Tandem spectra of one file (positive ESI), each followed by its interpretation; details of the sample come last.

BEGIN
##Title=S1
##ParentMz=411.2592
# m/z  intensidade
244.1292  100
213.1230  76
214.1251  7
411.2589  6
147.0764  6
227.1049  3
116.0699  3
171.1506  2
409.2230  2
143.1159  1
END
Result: [M+H]+ of C20H34N4O5; probably CC(C)C(N)C(=O)NC(C(=O)N1CCCC1C(=O)N1CCCC1C(=O)O)C(C)C or a near isomer. Observed at 1.8 min.
Peak assignments: 147.0764 = C5H11N2O3+; 213.1230 = C10H17N2O3+; 244.1292 = C10H18N3O4+; 411.2589 = precursor
Ranked candidates for C20H34N4O5 [M+H]+: CC(C)C(N)C(=O)NC(C(=O)N1CCCC1C(=O)N1CCCC1C(=O)O)C(C)C, p=0.74; other, p=0.26

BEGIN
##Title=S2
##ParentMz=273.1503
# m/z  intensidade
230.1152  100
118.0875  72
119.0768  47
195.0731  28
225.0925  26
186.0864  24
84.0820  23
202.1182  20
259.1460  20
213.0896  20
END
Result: Small ions: 84.0820 C5H10N+. Often a marker: 84.0820 (lysine or pipecolate immonium); isomers are possible. Observed at 1.8 min.

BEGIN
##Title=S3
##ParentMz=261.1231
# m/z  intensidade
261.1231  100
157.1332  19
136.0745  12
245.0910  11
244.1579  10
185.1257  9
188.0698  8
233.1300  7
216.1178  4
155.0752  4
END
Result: Ion formula C14H17N2O3+; adduct and structure open. This scan alone may not settle the call. Observed at 1.8 min.

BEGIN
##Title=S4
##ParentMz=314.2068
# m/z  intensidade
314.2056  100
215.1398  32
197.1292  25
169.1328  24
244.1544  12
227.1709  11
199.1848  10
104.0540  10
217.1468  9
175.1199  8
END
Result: Likely formula C15H27N3O4 ([M+H]+, ion C15H28N3O4+). This scan alone may not settle the call. Observed at 1.8 min.
Peak assignments: 169.1328 = C9H17N2O+; 197.1292 = C10H17N2O2+; 215.1398 = C10H19N2O3+; 244.1544 = C12H22NO4+; 314.2056 = precursor
Ranked candidates for C15H27N3O4 [M+H]+: Pro-Val-Val, CC(C)C(NC(=O)C(NC(=O)C1CCCN1)C(C)C)C(=O)O, p=0.42; Val-Pro-Val, CC(C)C(N)C(=O)N1CCCC1C(=O)NC(C(=O)O)C(C)C, p=0.04; other, p=0.54

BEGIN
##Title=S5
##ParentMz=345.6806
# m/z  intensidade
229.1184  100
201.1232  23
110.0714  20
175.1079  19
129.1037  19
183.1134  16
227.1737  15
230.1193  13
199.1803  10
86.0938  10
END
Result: Small ions: 129.1037 C6H13N2O+. Observed at 1.8 min.

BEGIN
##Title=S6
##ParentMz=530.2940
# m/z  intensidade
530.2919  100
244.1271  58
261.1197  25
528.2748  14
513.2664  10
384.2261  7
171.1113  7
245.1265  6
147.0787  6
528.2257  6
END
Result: Ion formula C22H40N7O8+; adduct and structure open. This scan alone may not settle the call. Observed at 1.8 min.
Peak assignments: 261.1197 = C9H17N4O5+; 384.2261 = C17H30N5O5+; 513.2664 = C22H37N6O8+; 530.2919 = precursor

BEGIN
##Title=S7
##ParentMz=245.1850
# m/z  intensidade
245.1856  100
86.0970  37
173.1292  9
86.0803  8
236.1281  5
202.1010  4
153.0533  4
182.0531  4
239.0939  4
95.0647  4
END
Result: Likely formula C12H24N2O3 ([M+H]+, ion C12H25N2O3+). This scan alone may not settle the call. Observed at 1.9 min.
Peak assignments: 86.0970 = C5H12N+; 173.1292 = C8H17N2O2+; 245.1856 = precursor
Ranked candidates for C12H24N2O3 [M+H]+: Leucylleucine, CC(C)CC(N)C(=O)NC(CC(C)C)C(=O)O, p=0.23; H-Leu-Ile-OH, CCC(C)C(NC(=O)C(N)CC(C)C)C(=O)O, p=0.05; other, p=0.72

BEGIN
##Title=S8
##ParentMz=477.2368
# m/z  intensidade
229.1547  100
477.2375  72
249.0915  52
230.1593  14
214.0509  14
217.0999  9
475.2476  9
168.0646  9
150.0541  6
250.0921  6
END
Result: Likely formula C20H36N4O7S ([M+H]+, ion C20H37N4O7S+). Likely class: Polypeptides. Observed at 1.9 min.
Peak assignments: 150.0541 = C8H8NO2+; 168.0646 = C8H10NO3+; 229.1547 = C11H21N2O3+; 477.2375 = precursor
Ranked candidates for C20H36N4O7S [M+H]+: CCC(C)C(NC(=O)C1CCCN1C(=O)C(CCS(C)=O)NC(=O)C(N)C(C)O)C(=O)O (in silico), p=0.08; CC(C)CC(NC(=O)C1CCCN1C(=O)C(CCS(C)=O)NC(=O)C(N)C(C)O)C(=O)O (in silico), p=0.03; other, p=0.89

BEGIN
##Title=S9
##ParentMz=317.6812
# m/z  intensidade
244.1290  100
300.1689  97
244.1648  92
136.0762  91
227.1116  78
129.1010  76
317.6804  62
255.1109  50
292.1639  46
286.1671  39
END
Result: Unassigned. Observed at 1.9 min.

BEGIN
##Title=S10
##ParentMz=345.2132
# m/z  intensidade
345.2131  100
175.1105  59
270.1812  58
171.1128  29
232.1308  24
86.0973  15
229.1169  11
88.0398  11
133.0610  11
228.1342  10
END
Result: Precursor loses C2H5NO2 to 270.1812. Small ions: 88.0398 C3H6NO2+, 86.0973 C5H12N+. Often a marker: 86.0973 (leucine or isoleucine immonium); isomers are possible. Observed at 1.9 min.

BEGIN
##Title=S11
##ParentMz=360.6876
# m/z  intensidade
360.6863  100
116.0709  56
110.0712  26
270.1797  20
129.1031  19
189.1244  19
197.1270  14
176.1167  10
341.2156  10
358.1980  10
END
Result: Small ions: 116.0709 C5H10NO2+. Observed at 2.0 min.

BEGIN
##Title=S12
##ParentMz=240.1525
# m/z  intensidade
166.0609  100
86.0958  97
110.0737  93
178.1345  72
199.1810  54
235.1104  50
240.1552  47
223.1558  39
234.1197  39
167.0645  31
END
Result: Small ions: 86.0958 C5H12N+. Often a marker: 86.0958 (leucine or isoleucine immonium); isomers are possible. Observed at 2.0 min.

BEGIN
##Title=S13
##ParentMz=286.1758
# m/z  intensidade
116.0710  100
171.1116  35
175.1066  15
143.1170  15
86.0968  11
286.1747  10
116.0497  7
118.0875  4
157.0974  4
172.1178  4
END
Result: Likely formula C13H23N3O4 ([M+H]+, ion C13H24N3O4+). This scan alone may not settle the call. Observed at 2.1 min.
Peak assignments: 86.0968 = C5H12N+; 116.0497 = C8H6N+; 116.0710 = C5H10NO2+; 118.0875 = C5H12NO2+; 143.1170 = C7H15N2O+; 157.0974 = C7H13N2O2+; 171.1116 = C8H15N2O2+; 175.1066 = C7H15N2O3+; 286.1747 = precursor
Ranked candidates for C13H23N3O4 [M+H]+: Ile-Gly-Pro, CCC(C)C(N)C(=O)NCC(=O)N1CCCC1C(=O)O, p=0.07; CC(C)CC(N)C(=O)NCC(=O)N1CCCC1C(=O)O, p=0.06; other, p=0.87

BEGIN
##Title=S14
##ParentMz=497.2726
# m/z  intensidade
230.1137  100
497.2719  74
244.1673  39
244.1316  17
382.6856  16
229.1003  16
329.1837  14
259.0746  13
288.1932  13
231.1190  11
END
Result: Likely formula C22H36N6O7 ([M+H]+, ion C22H37N6O7+). This scan alone may not settle the call. Observed at 2.1 min.
Peak assignments: 230.1137 = C9H16N3O4+; 497.2719 = precursor
Ranked candidates for C22H36N6O7 [M+H]+: CCC(C)C(NC(=O)C1CCCN1C(=O)CN)C(=O)N1CCCC1C(=O)NC(CC(N)=O)C(=O)O, p=0.12; CCC(C)C(NC(=O)CNC(=O)C1CCCN1)C(=O)N1CCCC1C(=O)NC(CC(N)=O)C(=O)O (in silico), p=0.03; other, p=0.85

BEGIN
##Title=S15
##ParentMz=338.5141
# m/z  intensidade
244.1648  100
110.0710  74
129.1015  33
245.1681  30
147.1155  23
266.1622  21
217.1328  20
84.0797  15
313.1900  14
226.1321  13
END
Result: Small ions: 84.0797 C5H10N+. Observed at 2.1 min.

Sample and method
Organism: Staphylococcus epidermidis
MS platform: maXis
Medium: Tryptic Soy Broth
Extract: methanol
Setting: healthy human skin isolate
Material: bacterial culture supernatant extract
Dataset: Staphylococcus healthy skin isolates
